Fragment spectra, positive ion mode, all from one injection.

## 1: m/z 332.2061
149.0595 <100> C9H9O2+ | 123.0439 <17> C7H7O2+ | 163.0386 <13> C9H7O3+ | 181.0489 <11> C9H9O4+ | 105.0331 <6> C7H5O+ | 150.0630 <5> | 147.0439 <4> C9H7O2+ | 165.0545 <4> C9H9O3+
-> Best ion formula, uncertain: C16H30NO6+. A better scan would help confirm this. Estimated probability 0.75. tR 2.5 min.

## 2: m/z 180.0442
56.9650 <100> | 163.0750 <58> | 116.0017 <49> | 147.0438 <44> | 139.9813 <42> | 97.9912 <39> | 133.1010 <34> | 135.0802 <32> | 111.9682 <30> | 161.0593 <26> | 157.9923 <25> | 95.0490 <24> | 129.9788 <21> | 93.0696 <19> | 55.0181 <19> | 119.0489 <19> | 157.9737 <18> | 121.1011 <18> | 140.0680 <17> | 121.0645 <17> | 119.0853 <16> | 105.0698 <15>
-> Fragments with one fitting formula: 105.0698 C8H9+, 55.0181 C3H3O+. tR 2.5 min.

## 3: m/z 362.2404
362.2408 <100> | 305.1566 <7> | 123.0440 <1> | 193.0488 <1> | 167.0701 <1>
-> The ion is C18H33N3NaO3+. This ion alone may not settle the call. tR 2.5 min.

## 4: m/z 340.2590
340.2587 <100> C18H34N3O3+ (precursor) | 322.2483 <87> C18H32N3O2+ loss of H2O | 209.1646 <42> C12H21N2O+ | 227.1751 <20> C12H23N2O2+ | 114.0912 <19> C6H12NO+ | 96.0807 <14> C6H10N+ | 103.0389 <11> C4H7O3+ | 323.2520 <10> | 89.0596 <7> | 113.1071 <6> C6H13N2+ | 226.1909 <6> C12H24N3O+ | 133.0858 <5>
-> Likely O=C1CCCCCNC(=O)CCCCCNC(=O)CCCCCN1 (C18H33N3O3, [M+H]+). Class: Lactams. Estimated probability 0.73. tR 2.5 min.
Possible structures for C18H33N3O3 [M+H]+ (probability): O=C1CCCCCNC(=O)CCCCCNC(=O)CCCCCN1 0.73; not listed 0.27

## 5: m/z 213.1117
149.9403 <100> | 153.0908 <80> C9H13O2+ loss of C2H4O2 | 195.1025 <63> | 177.0908 <57> C11H13O2+ loss of 2 H2O | 167.0701 <47> C9H11O3+ loss of C2H6O | 149.0957 <45> C10H13O+ loss of CH2O2 + H2O | 107.0855 <37> C8H11+ | 135.0804 <35> C9H11O+ loss of C2H6O3 | 99.0439 <34> C5H7O2+ | 88.0756 <33> | 167.1061 <32> C10H15O2+ loss of CH2O2 | 139.0389 <32> C7H7O3+ loss of C4H10O | 131.9296 <30> | 109.0646 <29> C7H9O+ | 93.0698 <25> C7H9+ | 155.0701 <25> C8H11O3+ loss of C3H6O | 94.0650 <25> | 95.0489 <23> C6H7O+ | 125.0597 <23> C7H9O2+ loss of C4H8O2 | 119.0603 <21> | 97.0648 <19> C6H9O+ | 71.0490 <19> C4H7O+
-> Likely formula C11H16O4 ([M+H]+, ion C11H17O4+). Estimated probability 0.78. tR 2.5 min.

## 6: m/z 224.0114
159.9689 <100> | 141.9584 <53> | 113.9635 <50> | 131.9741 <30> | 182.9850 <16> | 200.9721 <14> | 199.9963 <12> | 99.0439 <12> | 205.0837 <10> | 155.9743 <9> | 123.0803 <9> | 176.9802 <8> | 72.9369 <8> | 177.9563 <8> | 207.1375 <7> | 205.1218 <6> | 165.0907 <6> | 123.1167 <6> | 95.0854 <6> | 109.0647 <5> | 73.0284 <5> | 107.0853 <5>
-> Likely iron adduct ion: FeC7H10N3O2+. Estimated probability 0.86. tR 2.5 min.

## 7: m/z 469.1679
469.1672 <100> C20H30NaO11+ (precursor) | 232.0702 <24> C11H13NaO4+• | 438.1493 <7> C19H27NaO10+• | 259.0784 <6> C9H16NaO7+ | 201.0360 <5> C6H10NaO6+ | 439.1553 <5> C19H28NaO10+ loss of CH2O | 140.0680 <5> | 185.0420 <4> C6H10NaO5+ | 203.0520 <4> C6H12NaO6+ | 113.0208 <4> C3H6NaO3+ | 123.0440 <3> C7H7O2+ | 233.0757 <3> | 95.0103 <1> C3H4NaO2+ | 275.0878 <1> C13H16NaO5+ | 71.0274 <1> | 289.1053 <1> | 184.0728 <1> | 96.0182 <1> | 112.0130 <1>
-> [M+Na]+ of C20H30O11; a weak lead is COc1cc(C=CCO)cc(OC)c1OC(CO)COC1OC(CO)C(O)C(O)C1O or something close to it. Class: Organooxygen compounds. Estimated probability 0.63. tR 2.5 min.
Possible structures for C20H30O11 [M+Na]+ (probability): COc1cc(C=CCO)cc(OC)c1OC(CO)COC1OC(CO)C(O)C(O)C1O 0.63; not listed 0.37

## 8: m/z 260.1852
243.1219 <100> | 111.0803 <92> C7H11O+ | 123.0803 <88> C8H11O+ | 99.0441 <75> C5H7O2+ | 225.1112 <66> | 95.0854 <65> C7H11+ | 113.0594 <64> C6H9O2+ | 179.1061 <60> C11H15O2+ loss of C2H11NO2 | 95.0492 <56> C6H7O+ | 81.0698 <45> C6H9+ | 205.1221 <45> | 207.1010 <42> | 139.0752 <41> C8H11O2+ | 153.0909 <40> | 141.0908 <38> C8H13O2+ | 101.0596 <37> C5H9O2+ | 97.0648 <35> C6H9O+ | 190.9534 <34> | 151.0751 <33> | 223.1328 <33> | 161.0959 <33> C11H13O+ loss of C2H13NO3 | 127.0750 <32> C7H11O2+
-> Likely formula C13H22O4 ([M+NH4]+, ion C13H26NO4+). Estimated probability 0.75. tR 2.5 min.

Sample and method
Source given for the study: built environment
MS platform: Q Exactive
Sample metadata: material: cloth surface swab; method: C18 positive ESI Q Exactive Plus; setting: office building; surface location: floor_by_exit; extract: 50% ethanol
Project: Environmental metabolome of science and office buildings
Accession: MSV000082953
